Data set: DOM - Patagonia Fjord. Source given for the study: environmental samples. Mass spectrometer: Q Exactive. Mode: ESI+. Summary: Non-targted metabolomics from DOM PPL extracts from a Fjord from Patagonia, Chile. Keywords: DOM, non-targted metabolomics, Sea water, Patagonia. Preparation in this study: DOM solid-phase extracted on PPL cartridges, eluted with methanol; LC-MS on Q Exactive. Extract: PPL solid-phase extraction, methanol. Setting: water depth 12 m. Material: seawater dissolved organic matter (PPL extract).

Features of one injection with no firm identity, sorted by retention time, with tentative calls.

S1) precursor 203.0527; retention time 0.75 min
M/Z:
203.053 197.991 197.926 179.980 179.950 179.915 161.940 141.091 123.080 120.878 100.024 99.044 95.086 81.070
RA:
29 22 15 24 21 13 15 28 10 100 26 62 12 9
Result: Best ion formula, uncertain: C6H12NaO6+. Much of the strong signal is not assigned to this ion.

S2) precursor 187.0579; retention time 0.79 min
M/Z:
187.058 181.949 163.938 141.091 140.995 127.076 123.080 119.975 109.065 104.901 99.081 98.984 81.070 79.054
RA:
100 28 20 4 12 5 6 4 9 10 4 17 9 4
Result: Best ion formula, uncertain: C6H12NaO5+. A better scan would help confirm this.

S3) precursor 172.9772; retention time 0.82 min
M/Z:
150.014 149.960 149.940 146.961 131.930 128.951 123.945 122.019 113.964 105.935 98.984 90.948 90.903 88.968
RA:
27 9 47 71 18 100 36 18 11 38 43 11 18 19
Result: Likely inorganic or metal-containing ion. (p = 0.80)

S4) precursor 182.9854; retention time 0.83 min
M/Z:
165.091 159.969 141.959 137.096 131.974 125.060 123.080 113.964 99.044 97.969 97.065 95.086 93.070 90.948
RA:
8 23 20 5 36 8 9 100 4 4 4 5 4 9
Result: Reads as iron adduct ion (FeC5H7N2O2+). (p = 0.93)

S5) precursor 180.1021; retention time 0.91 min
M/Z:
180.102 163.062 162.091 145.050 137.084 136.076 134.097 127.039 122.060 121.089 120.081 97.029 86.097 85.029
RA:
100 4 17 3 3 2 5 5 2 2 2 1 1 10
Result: Mass differences fit H2O to 162.091, CH2O2 to 134.097, C2H4O2 to 120.081. Low-mass fragments fit 136.076 C8H10NO+, 134.097 C9H12N+, 122.060 C7H8NO+, 120.081 C8H10N+, 97.029 C5H5O2+, 86.097 C5H12N+, 85.029 C4H5O2+.

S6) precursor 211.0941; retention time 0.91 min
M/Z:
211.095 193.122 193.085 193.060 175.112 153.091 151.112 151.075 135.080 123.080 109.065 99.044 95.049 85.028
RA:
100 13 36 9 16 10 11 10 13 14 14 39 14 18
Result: Best ion formula, uncertain: C9H16NaO4+. Another ion of the same compound would help confirm this. (p = 0.81).
Annotated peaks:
  85.028 C4H5O2+
  95.049 C6H7O+
  99.044 C5H7O2+
  109.065 C7H9O+
  151.075 C9H11O2+ (loss of H5NaO2)
  153.091 C9H13O2+ (loss of H3NaO2)
  211.095 C9H16NaO4+ (precursor)

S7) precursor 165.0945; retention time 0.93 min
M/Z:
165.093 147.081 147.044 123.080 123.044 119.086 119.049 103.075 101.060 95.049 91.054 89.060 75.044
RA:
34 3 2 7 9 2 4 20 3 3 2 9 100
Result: Best ion formula, uncertain: C7H17O2S+. (p = 0.58).
Annotated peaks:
  75.044 C3H7O2+ (loss of C4H10S)
  103.075 C5H11O2+ (loss of C2H6S)
  165.093 C7H17O2S+ (precursor)
Ranked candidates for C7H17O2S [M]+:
  CCOC(OCC)[S+](C)C (in silico) 11%
  other 89%

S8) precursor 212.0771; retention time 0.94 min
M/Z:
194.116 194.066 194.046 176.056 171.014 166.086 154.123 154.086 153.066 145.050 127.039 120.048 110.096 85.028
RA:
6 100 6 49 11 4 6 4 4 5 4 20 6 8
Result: Best ion formula, uncertain: C6H14NO7+. Another ion of the same compound would help confirm this. (p = 0.85).
Annotated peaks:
  85.028 C4H5O2+
  176.056 C6H10NO5+ (loss of 2 H2O)
  194.066 C6H12NO6+ (loss of H2O)
